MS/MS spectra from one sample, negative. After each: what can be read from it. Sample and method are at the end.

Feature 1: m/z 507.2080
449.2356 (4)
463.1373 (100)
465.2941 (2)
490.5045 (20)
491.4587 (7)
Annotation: Best ion formula, uncertain: C22H35O13-. A better scan would help confirm this. Some main peaks are unassigned, so the spectrum may be mixed. Observed at 39.3 min. Collision energy 35.

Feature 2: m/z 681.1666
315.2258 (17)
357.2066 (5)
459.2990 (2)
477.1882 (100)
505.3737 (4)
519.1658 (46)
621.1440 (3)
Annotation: The ion is C30H33O18-. A better scan would help confirm this. Observed at 39.2 min. Collision energy 35.

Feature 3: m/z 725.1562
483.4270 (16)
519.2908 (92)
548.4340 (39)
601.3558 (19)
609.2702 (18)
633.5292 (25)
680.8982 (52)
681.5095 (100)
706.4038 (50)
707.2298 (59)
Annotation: The ion is C31H33O20-. A better scan would help confirm this. Some main peaks are unassigned, so the spectrum may be mixed. Observed at 39.2 min. Collision energy 35.

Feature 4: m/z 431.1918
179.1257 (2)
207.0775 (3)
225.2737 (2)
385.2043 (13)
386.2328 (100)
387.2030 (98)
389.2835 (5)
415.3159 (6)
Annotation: Best ion formula, uncertain: C20H31O10-. A better scan would help confirm this. Some main peaks are unassigned, so the spectrum may be mixed. Observed at 39.1 min. Collision energy 35.

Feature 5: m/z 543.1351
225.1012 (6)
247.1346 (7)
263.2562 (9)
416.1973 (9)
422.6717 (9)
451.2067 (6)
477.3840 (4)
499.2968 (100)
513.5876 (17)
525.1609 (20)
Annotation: Best ion formula, uncertain: C23H27O15-. Some main peaks are unassigned, so the spectrum may be mixed. Observed at 39.9 min. Collision energy 35.

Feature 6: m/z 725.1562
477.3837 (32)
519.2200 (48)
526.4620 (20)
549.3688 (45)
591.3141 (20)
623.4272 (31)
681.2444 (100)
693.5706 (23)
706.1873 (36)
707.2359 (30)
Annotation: Best ion formula, uncertain: C31H33O20-. A better scan would help confirm this. Some main peaks are unassigned, so the spectrum may be mixed. Observed at 39.8 min. Collision energy 35.

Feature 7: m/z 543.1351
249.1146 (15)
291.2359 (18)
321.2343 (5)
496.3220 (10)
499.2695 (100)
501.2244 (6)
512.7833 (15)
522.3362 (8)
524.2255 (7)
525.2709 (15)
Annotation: Best ion formula, uncertain: C23H27O15-. Some main peaks are unassigned, so the spectrum may be mixed. Observed at 39.8 min. Collision energy 35.

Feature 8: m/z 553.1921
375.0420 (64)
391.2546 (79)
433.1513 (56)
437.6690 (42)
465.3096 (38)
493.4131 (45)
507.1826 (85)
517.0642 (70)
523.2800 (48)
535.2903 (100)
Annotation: Best ion formula, uncertain: C26H33O13-. Some main peaks are unassigned, so the spectrum may be mixed. Observed at 39.6 min. Collision energy 35.

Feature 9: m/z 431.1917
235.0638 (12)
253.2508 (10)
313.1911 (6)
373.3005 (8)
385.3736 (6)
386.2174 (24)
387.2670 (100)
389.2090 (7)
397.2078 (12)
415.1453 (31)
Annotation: Best ion formula, uncertain: C20H31O10-. A better scan would help confirm this. Some main peaks are unassigned, so the spectrum may be mixed. Observed at 39.1 min. Collision energy 35.

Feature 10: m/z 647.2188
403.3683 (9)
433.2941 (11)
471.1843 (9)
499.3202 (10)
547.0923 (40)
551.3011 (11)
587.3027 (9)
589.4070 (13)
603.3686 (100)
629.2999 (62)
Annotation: Best ion formula, uncertain: C28H39O17-. Some main peaks are unassigned, so the spectrum may be mixed. Observed at 39.7 min. Collision energy 35.

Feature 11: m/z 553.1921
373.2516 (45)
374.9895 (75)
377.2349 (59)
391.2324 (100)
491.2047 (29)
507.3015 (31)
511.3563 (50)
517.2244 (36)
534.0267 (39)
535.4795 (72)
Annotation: Best ion formula, uncertain: C26H33O13-. A better scan would help confirm this. Some main peaks are unassigned, so the spectrum may be mixed. Observed at 39.6 min. Collision energy 35.

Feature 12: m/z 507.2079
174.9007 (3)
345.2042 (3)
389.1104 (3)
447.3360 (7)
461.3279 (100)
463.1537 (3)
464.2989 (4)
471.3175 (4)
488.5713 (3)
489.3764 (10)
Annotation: The ion is C22H35O13-. A better scan would help confirm this. Some main peaks are unassigned, so the spectrum may be mixed. Observed at 39.6 min. Collision energy 35.

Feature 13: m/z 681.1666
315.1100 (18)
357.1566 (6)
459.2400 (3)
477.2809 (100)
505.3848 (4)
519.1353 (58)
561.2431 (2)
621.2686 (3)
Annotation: Best ion formula, uncertain: C30H33O18-. Some main peaks are unassigned, so the spectrum may be mixed. Observed at 39.3 min. Collision energy 35.

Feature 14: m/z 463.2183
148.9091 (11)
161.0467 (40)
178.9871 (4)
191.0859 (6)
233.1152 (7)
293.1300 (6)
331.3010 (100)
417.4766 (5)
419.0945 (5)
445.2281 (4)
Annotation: Best ion formula, uncertain: C21H35O11-. Some main peaks are unassigned, so the spectrum may be mixed. Observed at 39.5 min. Collision energy 35.

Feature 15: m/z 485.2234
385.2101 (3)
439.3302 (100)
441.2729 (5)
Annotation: Best ion formula, uncertain: C20H37O13-. Another ion of the same compound would help confirm this. Some main peaks are unassigned, so the spectrum may be mixed. Observed at 38.7 min. Collision energy 35.

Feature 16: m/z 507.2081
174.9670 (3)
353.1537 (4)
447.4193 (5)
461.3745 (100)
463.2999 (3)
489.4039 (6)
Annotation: The ion is C22H35O13-. A better scan would help confirm this. Some main peaks are unassigned, so the spectrum may be mixed. Observed at 39.6 min. Collision energy 35.

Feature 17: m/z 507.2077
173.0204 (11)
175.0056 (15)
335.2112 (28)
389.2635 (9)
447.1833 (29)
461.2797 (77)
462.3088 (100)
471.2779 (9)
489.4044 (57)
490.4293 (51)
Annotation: Best ion formula, uncertain: C22H35O13-. A better scan would help confirm this. Some main peaks are unassigned, so the spectrum may be mixed. Observed at 39.0 min. Collision energy 35.

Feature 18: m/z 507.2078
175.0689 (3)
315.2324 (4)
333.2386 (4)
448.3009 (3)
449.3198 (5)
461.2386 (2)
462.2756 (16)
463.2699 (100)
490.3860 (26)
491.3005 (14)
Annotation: Best ion formula, uncertain: C22H35O13-. A better scan would help confirm this. Some main peaks are unassigned, so the spectrum may be mixed. Observed at 39.3 min. Collision energy 35.

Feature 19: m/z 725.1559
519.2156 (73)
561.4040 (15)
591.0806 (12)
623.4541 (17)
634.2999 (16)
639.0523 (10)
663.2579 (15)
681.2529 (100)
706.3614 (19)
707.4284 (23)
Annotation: The ion is C31H33O20-. A better scan would help confirm this. Some main peaks are unassigned, so the spectrum may be mixed. Observed at 39.1 min. Collision energy 35.

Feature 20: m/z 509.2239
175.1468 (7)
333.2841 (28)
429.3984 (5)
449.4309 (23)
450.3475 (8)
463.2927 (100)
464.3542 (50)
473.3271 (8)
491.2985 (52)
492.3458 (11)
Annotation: Best ion formula, uncertain: C22H37O13-. Some main peaks are unassigned, so the spectrum may be mixed. Observed at 39.5 min. Collision energy 35.

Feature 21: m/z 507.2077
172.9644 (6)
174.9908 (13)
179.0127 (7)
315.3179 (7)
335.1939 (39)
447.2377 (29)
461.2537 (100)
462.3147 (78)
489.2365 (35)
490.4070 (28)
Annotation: Best ion formula, uncertain: C22H35O13-. A better scan would help confirm this. Some main peaks are unassigned, so the spectrum may be mixed. Observed at 38.9 min. Collision energy 35.

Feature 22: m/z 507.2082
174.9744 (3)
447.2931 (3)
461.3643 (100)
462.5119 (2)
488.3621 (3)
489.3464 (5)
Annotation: The ion is C22H35O13-. A better scan would help confirm this. Some main peaks are unassigned, so the spectrum may be mixed. Observed at 39.6 min. Collision energy 35.

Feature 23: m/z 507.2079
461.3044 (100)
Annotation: Best ion formula, uncertain: C22H35O13-. A better scan would help confirm this. Some main peaks are unassigned, so the spectrum may be mixed. Observed at 39.0 min. Collision energy 35.

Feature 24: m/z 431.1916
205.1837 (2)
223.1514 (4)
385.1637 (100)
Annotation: Tentative formulas, best first: C22H28FN4O2S- 0.20. Observed at 38.8 min. Collision energy 35.

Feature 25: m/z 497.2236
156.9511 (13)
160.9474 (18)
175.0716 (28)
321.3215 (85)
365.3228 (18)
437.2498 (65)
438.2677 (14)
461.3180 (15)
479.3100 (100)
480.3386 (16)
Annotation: Best ion formula, uncertain: C21H37O13-. A better scan would help confirm this. Some main peaks are unassigned, so the spectrum may be mixed. Observed at 38.7 min. Collision energy 35.

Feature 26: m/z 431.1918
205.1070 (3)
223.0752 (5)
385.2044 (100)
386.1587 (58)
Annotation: Tentative formulas, best first: C22H28FN4O2S- 0.25. Observed at 38.7 min. Collision energy 35.

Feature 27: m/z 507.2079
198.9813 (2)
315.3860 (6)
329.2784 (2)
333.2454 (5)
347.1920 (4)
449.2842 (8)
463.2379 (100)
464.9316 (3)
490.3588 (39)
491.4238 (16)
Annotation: Best ion formula, uncertain: C22H35O13-. A better scan would help confirm this. Some main peaks are unassigned, so the spectrum may be mixed. Observed at 39.3 min. Collision energy 35.

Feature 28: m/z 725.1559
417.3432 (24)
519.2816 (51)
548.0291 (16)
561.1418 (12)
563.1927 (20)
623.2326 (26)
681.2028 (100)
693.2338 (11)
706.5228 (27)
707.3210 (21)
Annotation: The ion is C31H33O20-. A better scan would help confirm this. Some main peaks are unassigned, so the spectrum may be mixed. Observed at 39.2 min. Collision energy 35.

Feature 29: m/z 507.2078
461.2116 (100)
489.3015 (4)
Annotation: Best ion formula, uncertain: C22H35O13-. A better scan would help confirm this. Some main peaks are unassigned, so the spectrum may be mixed. Observed at 39.1 min. Collision energy 35.

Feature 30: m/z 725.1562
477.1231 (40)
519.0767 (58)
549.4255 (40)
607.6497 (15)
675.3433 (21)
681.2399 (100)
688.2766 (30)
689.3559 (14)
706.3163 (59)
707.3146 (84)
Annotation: Best ion formula, uncertain: C31H33O20-. A better scan would help confirm this. Some main peaks are unassigned, so the spectrum may be mixed. Observed at 39.7 min. Collision energy 35.

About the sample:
Listed for the study as a whole: Petroselinum crispum, blank sample
Acquired on: LTQ-FT (Thermo Fisher Scientific)
Sample: tissue: shoot; organism: Petroselinum crispum; treatment: cultivation shelf grown, 34S labeled; cultivar: Paramount
Study: LC-MS analysis of parsley
